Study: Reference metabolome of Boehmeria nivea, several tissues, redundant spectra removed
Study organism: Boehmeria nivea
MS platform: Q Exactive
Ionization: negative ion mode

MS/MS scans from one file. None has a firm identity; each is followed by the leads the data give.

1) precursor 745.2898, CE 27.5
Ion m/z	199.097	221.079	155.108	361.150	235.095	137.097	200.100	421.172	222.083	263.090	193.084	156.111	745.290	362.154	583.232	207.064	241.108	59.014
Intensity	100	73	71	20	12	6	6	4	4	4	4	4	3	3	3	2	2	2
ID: Small ions: 155.108 C9H15O2-, 137.097 C9H13O-. No formula scored well. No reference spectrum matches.

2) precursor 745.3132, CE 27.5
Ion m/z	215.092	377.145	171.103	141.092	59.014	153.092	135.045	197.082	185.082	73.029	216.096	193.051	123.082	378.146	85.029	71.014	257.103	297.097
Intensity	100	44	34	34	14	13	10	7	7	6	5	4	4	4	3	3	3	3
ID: Small ions: 141.092 C8H13O2-, 73.029 C3H5O2-, 59.014 C2H3O2-. No formula scored well. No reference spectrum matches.

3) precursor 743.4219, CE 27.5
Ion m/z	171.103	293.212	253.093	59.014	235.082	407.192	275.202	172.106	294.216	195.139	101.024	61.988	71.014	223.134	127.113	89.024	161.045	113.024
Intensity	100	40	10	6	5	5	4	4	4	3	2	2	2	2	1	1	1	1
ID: Ion formula probably C38H63O14-.
Annotated peaks: 59.014 = C2H3O2- | 171.103 = C9H15O3- | 235.082 = C9H15O7- | 253.093 = C9H17O8- | 275.202 = C18H27O2- | 293.212 = C18H29O3-

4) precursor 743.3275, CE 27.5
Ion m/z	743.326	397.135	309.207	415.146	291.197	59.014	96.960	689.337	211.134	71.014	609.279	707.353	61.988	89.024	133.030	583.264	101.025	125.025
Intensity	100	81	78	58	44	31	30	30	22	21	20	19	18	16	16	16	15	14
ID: Ion formula probably C33H56ClO16-.
Annotated peaks: 59.014 = C2H3O2- | 71.014 = C3H3O2- | 89.024 = C3H5O3- | 101.025 = C4H5O3- | 125.025 = C6H5O3- | 133.030 = C8H5O2- | 291.197 = C18H27O3- | 309.207 = C18H29O4- | 415.146 = C15H27O13- | 583.264 = C25H43O15- | 609.279 = C27H45O15- | 707.353 = C33H55O16- | 743.326 = C33H56ClO16- precursor

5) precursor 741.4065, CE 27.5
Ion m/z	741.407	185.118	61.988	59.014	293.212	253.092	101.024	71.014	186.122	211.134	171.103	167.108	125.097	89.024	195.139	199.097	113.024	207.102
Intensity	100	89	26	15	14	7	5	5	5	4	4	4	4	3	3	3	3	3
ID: Small ions: 101.024 C4H5O3-, 71.014 C3H3O2-, 59.014 C2H3O2-. No formula scored well. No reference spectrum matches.

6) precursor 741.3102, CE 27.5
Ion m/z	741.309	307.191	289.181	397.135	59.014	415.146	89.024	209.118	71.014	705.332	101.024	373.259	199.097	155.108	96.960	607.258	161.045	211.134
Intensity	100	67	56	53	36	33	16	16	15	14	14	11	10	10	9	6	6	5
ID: Small ions: 155.108 C9H15O2-, 101.024 C4H5O3-, 89.024 C3H5O3-, 71.014 C3H3O2-, 59.014 C2H3O2-. Possible markers: 89.024 (lactate). No formula scored well. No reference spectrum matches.

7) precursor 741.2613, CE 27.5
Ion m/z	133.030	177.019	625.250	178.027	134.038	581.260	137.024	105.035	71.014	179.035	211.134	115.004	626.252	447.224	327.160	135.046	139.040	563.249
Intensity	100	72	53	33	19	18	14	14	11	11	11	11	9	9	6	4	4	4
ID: Ion formula probably C34H45O18-.
Annotated peaks: 71.014 = C3H3O2- | 105.035 = C7H5O- | 115.004 = C4H3O4- | 133.030 = C8H5O2- | 134.038 = C8H6O2-• | 135.046 = C8H7O2- | 137.024 = C7H5O3- | 177.019 = C9H5O4- | 178.027 = C9H6O4-• | 179.035 = C9H7O4- | 447.224 = C21H35O10-

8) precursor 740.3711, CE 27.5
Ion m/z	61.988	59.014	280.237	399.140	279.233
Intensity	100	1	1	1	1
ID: Candidate ion formulas, none certain: C46H50N3O6- (92% of fragment height). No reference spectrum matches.

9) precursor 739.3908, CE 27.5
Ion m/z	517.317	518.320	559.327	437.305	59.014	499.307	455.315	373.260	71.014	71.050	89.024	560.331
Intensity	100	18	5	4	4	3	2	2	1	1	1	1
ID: Ion C38H59O14-, likely [M+CH3COO]- of C36H56O12; structure open.

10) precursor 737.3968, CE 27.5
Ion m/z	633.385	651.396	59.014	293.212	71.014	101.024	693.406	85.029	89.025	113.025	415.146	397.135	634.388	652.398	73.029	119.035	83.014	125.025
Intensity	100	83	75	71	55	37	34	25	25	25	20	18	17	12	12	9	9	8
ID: Ion C35H61O16-, likely [M-H]- of C35H62O16; structure open.
Annotated peaks: 59.014 = C2H3O2- | 71.014 = C3H3O2- | 73.029 = C3H5O2- | 83.014 = C4H3O2- | 85.029 = C4H5O2- | 89.025 = C3H5O3- | 101.024 = C4H5O3- | 113.025 = C5H5O3- | 119.035 = C4H7O4- | 125.025 = C6H5O3- | 293.212 = C18H29O3- | 397.135 = C15H25O12- | 415.146 = C15H27O13- | 633.385 = C32H57O12- | 651.396 = C32H59O13-

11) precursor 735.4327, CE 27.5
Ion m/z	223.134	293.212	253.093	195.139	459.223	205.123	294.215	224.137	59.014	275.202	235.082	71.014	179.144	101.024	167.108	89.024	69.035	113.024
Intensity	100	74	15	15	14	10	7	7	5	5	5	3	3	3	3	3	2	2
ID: Ion formula probably C40H63O12-.
Annotated peaks: 59.014 = C2H3O2- | 195.139 = C12H19O2- | 205.123 = C13H17O2- | 223.134 = C13H19O3- | 235.082 = C9H15O7- | 253.093 = C9H17O8- | 275.202 = C18H27O2- | 293.212 = C18H29O3-

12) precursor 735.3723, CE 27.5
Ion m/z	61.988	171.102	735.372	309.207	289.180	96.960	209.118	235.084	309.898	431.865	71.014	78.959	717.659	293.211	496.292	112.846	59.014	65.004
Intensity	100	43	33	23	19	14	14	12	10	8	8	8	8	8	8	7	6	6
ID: Small ions: 71.014 C3H3O2-, 59.014 C2H3O2-. No formula scored well. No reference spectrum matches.

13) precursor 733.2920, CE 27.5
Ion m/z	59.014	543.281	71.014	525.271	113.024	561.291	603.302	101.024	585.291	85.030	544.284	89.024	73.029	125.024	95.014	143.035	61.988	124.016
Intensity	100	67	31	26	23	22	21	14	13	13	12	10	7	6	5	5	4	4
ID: Ion formula probably C33H49O18-.
Annotated peaks: 59.014 = C2H3O2- | 71.014 = C3H3O2- | 73.029 = C3H5O2- | 85.030 = C4H5O2- | 89.024 = C3H5O3- | 95.014 = C5H3O2- | 101.024 = C4H5O3- | 113.024 = C5H5O3- | 125.024 = C6H5O3- | 143.035 = C6H7O4- | 525.271 = C27H41O10- | 603.302 = C29H47O13-

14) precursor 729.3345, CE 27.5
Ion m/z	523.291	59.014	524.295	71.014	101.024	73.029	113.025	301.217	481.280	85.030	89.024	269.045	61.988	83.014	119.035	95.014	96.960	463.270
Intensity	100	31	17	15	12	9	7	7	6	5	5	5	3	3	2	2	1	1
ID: Ion C35H53O16-, likely [M-H]- of C35H54O16; structure open. Class: Prenol lipids.
Annotated peaks: 59.014 = C2H3O2- | 71.014 = C3H3O2- | 73.029 = C3H5O2- | 85.030 = C4H5O2- | 89.024 = C3H5O3- | 101.024 = C4H5O3- | 113.025 = C5H5O3- | 269.045 = C15H9O5- | 523.291 = C28H43O9-

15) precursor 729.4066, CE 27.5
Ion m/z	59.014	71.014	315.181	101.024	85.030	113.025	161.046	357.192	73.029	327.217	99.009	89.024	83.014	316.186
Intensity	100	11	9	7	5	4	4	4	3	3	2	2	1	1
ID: Ion C37H61O14-, likely [M+HCOO]- of C36H60O12; structure open.
Annotated peaks: 59.014 = C2H3O2- | 71.014 = C3H3O2- | 85.030 = C4H5O2- | 101.024 = C4H5O3-
